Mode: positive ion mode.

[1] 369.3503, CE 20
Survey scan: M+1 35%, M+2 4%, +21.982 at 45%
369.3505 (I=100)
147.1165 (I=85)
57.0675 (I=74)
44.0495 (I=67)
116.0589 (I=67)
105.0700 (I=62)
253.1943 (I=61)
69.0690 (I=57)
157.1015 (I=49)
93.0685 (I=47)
Tentative composition C27H45+. The call may need more than this one scan. tR 923 s.

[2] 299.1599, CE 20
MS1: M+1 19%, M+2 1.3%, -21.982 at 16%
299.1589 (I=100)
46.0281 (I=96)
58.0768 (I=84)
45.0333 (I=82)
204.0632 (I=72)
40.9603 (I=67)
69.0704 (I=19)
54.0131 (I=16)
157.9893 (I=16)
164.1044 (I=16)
Tentative composition C17H24NaO3+. This ion alone may not settle the call. tR 922 s.

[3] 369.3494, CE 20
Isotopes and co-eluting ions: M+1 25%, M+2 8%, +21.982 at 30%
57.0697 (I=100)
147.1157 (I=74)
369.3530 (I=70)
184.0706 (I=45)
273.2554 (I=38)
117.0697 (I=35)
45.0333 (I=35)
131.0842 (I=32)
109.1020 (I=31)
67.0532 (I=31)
By mass alone: 147.1157 C11H15+, 117.0697 C9H9+, 57.0697 C4H9+, 45.0333 C2H5O+. Formula: undetermined. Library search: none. tR 922 s.

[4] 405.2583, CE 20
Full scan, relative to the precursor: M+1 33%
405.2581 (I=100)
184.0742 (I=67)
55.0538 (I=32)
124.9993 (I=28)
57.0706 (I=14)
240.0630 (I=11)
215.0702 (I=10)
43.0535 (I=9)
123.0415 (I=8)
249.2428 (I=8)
By mass alone: 55.0538 C4H7+, 43.0535 C3H7+. Formula: undetermined. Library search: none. tR 923 s.

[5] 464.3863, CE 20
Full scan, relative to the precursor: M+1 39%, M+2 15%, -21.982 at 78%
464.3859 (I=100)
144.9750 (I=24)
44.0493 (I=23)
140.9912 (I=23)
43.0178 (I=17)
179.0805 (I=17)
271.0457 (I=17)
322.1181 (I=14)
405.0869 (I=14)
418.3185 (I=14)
By mass alone: 44.0493 C2H6N+, 43.0178 C2H3O+. Formula: undetermined. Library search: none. tR 923 s.

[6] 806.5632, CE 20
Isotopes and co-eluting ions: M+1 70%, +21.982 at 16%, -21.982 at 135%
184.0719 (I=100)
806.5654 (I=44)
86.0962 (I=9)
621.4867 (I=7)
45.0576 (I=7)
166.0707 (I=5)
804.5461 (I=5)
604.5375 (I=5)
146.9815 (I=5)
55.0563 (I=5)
A weak lead: PC 38:6, C46H80NO8P, [M+H]+. tR 921 s.
Assigned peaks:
- 806.5654: precursor
- 621.4867: C41H65O4+ (loss of C5H16NO4P)
- 184.0719: C5H15NO4P+
- 166.0707: C5H12NO5+
- 86.0962: C5H12N+

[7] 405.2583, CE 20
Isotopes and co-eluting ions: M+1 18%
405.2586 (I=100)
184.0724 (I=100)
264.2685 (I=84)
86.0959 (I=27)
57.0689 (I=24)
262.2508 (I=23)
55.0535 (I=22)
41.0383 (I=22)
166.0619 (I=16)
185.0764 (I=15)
By mass alone: 86.0959 C5H12N+, 55.0535 C4H7+, 41.0383 C3H5+. Formula: undetermined. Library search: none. tR 922 s.

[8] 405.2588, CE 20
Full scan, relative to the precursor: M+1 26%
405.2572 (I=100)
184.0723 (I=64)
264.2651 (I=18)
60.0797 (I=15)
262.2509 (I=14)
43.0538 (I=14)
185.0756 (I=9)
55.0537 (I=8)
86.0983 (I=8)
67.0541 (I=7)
By mass alone: 67.0541 C5H7+, 55.0537 C4H7+, 43.0538 C3H7+. Formula: undetermined. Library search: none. tR 923 s.

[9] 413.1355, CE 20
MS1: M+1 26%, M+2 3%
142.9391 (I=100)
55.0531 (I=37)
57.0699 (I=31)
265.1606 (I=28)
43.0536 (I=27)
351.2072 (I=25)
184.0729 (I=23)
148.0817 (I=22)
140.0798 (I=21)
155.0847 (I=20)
By mass alone: 155.0847 C12H11+, 57.0699 C4H9+, 43.0536 C3H7+. Formula: undetermined. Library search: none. tR 923 s.

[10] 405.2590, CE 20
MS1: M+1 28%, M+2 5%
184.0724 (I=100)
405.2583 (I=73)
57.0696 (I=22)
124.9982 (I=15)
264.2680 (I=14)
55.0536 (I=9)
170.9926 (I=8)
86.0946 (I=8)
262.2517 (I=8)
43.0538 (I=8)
By mass alone: 57.0696 C4H9+, 55.0536 C4H7+, 43.0538 C3H7+. Formula: undetermined. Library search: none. tR 922 s.

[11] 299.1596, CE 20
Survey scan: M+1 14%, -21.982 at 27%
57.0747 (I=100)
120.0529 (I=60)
Tentative composition C17H24NaO3+. This ion alone may not settle the call. tR 923 s.

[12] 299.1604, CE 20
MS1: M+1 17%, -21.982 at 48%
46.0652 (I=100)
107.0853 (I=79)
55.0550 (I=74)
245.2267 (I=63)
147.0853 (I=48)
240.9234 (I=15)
Tentative composition C17H24NaO3+. This ion alone may not settle the call. Some main peaks are unassigned, so the spectrum may be mixed. tR 924 s.

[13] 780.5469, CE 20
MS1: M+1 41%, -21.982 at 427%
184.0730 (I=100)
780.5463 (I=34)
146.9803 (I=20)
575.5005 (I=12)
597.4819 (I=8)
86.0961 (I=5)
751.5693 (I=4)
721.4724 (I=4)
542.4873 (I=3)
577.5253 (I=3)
Tentative composition C42H80NNaO8P+. Class: Glycerophospholipids. tR 924 s.
Assigned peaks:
- 780.5463: precursor
- 146.9803: C2H5NaO4P+
- 86.0961: C5H12N+

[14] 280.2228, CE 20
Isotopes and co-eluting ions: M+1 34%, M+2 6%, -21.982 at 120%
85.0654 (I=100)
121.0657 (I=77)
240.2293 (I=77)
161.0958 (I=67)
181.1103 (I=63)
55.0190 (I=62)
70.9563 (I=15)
Tentative composition C15H31NNaO2+. This ion alone may not settle the call. tR 924 s.

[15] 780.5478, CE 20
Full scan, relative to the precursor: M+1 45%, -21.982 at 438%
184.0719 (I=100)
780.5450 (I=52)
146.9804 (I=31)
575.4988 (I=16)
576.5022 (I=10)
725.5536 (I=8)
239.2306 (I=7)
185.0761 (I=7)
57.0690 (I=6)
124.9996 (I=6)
Tentative composition C42H80NNaO8P+. Class: Glycerophospholipids. tR 921 s.
Assigned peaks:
- 780.5450: precursor
- 575.4988: C35H68NaO4+
- 146.9804: C2H5NaO4P+
- 57.0690: C4H9+

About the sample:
Species: Homo sapiens
Instrument: Bruker TIMS tof MS
Material: urine
Extract: FASP residue (concentrate)
Sample: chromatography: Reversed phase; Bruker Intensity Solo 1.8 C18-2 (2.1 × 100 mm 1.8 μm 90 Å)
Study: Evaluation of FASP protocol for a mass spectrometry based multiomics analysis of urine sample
